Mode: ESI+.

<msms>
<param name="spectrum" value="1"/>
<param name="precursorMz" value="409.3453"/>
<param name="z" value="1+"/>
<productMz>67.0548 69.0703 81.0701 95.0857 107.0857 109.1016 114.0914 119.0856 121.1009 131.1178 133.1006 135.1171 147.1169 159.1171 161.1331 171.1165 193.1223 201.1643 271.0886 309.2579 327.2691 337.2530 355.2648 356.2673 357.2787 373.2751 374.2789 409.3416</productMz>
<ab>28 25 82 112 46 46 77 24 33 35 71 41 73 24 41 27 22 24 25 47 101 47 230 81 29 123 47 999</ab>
<ann>"C5H7+" "C5H9+" "C6H9+" "C7H11+" "C8H11+" "C8H13+" "C6H12NO+" "C9H11+" "" "C6H15N2O+" "C10H13+" "C10H15+" "C11H15+" "C12H15+" "C12H17+" "C13H15+" "C12H17O2+" "C15H21+" "" "C23H33+" "C23H35O+ (loss of CH10N2O2)" "" "" "" "" "" "" "C24H45N2O3+ (precursor)"</ann>
</msms>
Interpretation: Tentative composition C24H45N2O3+. This scan alone may not settle the call. Eluted at 4.6 min.

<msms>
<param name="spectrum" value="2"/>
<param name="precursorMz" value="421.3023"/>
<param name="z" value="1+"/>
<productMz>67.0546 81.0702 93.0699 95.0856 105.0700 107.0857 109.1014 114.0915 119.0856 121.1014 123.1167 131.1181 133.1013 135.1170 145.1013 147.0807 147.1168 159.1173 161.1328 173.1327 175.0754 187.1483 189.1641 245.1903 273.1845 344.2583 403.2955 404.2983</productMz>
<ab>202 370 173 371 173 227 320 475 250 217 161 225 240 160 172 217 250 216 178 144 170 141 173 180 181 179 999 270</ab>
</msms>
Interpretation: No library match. No confident formula. Low-mass fragments fit 173.1327 C13H17+, 161.1328 C12H17+, 159.1173 C12H15+, 147.1168 C11H15+, 145.1013 C11H13+, 135.1170 C10H15+, 133.1013 C10H13+, 123.1167 C9H15+, 119.0856 C9H11+, 109.1014 C8H13+, 107.0857 C8H11+, 105.0700 C8H9+, 95.0856 C7H11+, 93.0699 C7H9+, 81.0702 C6H9+, 67.0546 C5H7+. Eluted at 4.6 min.

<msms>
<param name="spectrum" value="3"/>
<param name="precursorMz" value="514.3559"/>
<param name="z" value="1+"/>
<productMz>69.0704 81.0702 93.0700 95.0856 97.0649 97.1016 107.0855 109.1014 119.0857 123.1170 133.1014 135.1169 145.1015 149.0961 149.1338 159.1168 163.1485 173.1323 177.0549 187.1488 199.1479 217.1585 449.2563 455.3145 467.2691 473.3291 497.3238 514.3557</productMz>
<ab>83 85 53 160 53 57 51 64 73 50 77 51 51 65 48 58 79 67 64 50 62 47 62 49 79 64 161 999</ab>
<ann>"C5H9+" "C6H9+" "C7H9+" "C7H11+" "C6H9O+" "C7H13+" "C8H11+" "C8H13+" "C9H11+" "C9H15+" "C10H13+" "C10H15+" "C11H13+" "C10H13O+" "" "C12H15+" "C12H19+" "C13H17+" "C10H9O3+" "C14H19+" "C15H19+" "C15H21O+" "" "" "" "C26H49O5S+ (loss of C2H3N)" "" "C28H52NO5S+ (precursor)"</ann>
</msms>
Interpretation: Tentative composition C28H52NO5S+. This scan alone may not settle the call. Eluted at 4.6 min.

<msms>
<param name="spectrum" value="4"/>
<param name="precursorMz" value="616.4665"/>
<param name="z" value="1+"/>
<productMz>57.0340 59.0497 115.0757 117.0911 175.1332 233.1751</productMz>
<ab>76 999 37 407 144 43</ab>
<ann>"C3H5O+" "C3H7O+" "" "C6H13O2+" "C9H19O3+" "C12H25O4+"</ann>
</msms>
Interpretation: Likely PPG (10), CC(O)COC(C)COC(C)COC(C)COC(C)COC(C)COC(C)COC(C)COC(C)COC(C)CO (C30H62O11, [M+NH4]+). Eluted at 4.6 min.
Chance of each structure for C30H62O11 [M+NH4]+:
- PPG (10), CC(O)COC(C)COC(C)COC(C)COC(C)COC(C)COC(C)COC(C)COC(C)COC(C)CO, p=0.81
- CC(O)COC(C)COC(C)COC(C)COC(C)COCC(C)OCC(C)OCC(C)OCC(C)OCC(C)O, p=0.06
- not listed, p=0.13

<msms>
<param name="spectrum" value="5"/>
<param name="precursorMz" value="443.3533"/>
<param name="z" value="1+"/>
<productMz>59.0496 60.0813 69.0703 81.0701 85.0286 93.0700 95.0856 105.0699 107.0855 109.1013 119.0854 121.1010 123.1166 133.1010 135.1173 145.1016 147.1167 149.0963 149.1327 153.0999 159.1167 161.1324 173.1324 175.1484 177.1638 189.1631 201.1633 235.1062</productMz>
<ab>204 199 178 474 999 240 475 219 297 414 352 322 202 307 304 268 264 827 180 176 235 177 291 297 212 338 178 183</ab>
<ann>"C3H7O+" "" "C5H9+" "C6H9+" "C4H5O2+" "C7H9+" "C7H11+" "C8H9+" "C8H11+" "C8H13+" "C9H11+" "" "C9H15+" "C10H13+" "C10H15+" "C11H13+" "C11H15+" "C10H13O+" "C11H17+" "" "C12H15+" "C12H17+" "C13H17+" "C13H19+" "C13H21+" "C14H21+" "C15H21+" ""</ann>
</msms>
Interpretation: Likely formula C29H46O3 ([M+H]+, ion C29H47O3+). This scan alone may not settle the call. Eluted at 4.6 min.

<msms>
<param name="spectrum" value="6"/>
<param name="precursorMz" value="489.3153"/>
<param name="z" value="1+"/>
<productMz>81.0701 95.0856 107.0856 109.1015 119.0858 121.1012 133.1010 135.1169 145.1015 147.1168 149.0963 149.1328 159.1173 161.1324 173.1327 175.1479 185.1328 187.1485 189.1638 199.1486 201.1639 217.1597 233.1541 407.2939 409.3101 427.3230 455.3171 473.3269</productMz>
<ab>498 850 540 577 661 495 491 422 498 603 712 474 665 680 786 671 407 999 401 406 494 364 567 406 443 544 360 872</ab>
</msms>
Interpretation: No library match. No confident formula. Low-mass fragments fit 173.1327 C13H17+, 161.1324 C12H17+, 159.1173 C12H15+, 149.1328 C11H17+, 147.1168 C11H15+, 145.1015 C11H13+, 135.1169 C10H15+, 133.1010 C10H13+, 119.0858 C9H11+, 109.1015 C8H13+, 107.0856 C8H11+, 95.0856 C7H11+, 81.0701 C6H9+. Eluted at 4.6 min.

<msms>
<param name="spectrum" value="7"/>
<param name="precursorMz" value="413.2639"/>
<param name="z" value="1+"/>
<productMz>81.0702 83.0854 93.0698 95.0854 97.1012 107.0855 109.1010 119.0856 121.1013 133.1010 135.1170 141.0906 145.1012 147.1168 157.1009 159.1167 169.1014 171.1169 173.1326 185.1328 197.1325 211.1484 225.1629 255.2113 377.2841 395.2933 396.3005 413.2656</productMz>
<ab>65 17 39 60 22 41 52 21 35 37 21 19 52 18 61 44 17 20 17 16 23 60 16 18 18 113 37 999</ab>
<ann>"C6H9+" "C6H11+" "C7H9+" "C7H11+" "C7H13+" "C8H11+" "C8H13+" "C9H11+" "" "C10H13+" "C10H15+" "C8H13O2+" "C11H13+" "C11H15+" "C12H13+" "C12H15+" "C13H13+" "C13H15+" "C13H17+" "C14H17+" "C15H17+" "C16H19+" "" "C19H27+" "" "" "" "C24H38NaO4+ (precursor)"</ann>
</msms>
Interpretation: Tentative composition C24H38NaO4+. This scan alone may not settle the call. Eluted at 4.6 min.
Chance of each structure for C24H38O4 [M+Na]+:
- 3a,7k-chenodeoxy-cholic-acid, CC(CCC(=O)O)C1CCC2C3C(=O)CC4CC(O)CCC4(C)C3CCC12C, p=0.14
- 12-Ketolithocholic acid, CC(CCC(=O)O)C1CCC2C3CCC4CC(O)CCC4(C)C3CC(=O)C12C, p=0.03
- not listed, p=0.83

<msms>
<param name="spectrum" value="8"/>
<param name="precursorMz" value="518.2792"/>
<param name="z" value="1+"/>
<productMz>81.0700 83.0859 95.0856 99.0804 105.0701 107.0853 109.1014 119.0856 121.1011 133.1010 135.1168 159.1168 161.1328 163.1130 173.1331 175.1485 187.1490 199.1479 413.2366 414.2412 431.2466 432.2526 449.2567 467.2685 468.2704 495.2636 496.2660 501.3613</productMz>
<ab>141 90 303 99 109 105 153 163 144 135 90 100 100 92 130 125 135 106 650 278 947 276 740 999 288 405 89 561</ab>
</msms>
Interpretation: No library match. Ranked ion formulas (unconfirmed): C25H44NO8S+, score 0.14. Low-mass fragments fit 173.1331 C13H17+, 161.1328 C12H17+, 159.1168 C12H15+, 135.1168 C10H15+, 133.1010 C10H13+, 119.0856 C9H11+, 109.1014 C8H13+, 107.0853 C8H11+, 105.0701 C8H9+, 95.0856 C7H11+, 83.0859 C6H11+, 81.0700 C6H9+. Eluted at 4.6 min.

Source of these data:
Sample origin: Mus musculus
Mass spectrometer: Q Exactive
This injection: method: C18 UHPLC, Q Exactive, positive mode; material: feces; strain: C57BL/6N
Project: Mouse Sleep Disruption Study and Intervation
